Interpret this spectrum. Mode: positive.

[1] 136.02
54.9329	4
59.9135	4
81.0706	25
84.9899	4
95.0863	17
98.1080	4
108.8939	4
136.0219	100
Formula: undetermined. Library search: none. Retention time: 37.9 min.

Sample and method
Organism or sample type: Microbacterium_sp
Mass spectrometer: Q Exactive
Preparation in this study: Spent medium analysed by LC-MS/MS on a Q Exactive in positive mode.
Strain: URHA0036
Method: Q Exactive, positive mode, LC-MS/MS
Material: spent medium
Treatment: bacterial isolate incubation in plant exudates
Title: Avena isolates exudates uptake
Tags: Avena, isolates, exudates, uptake
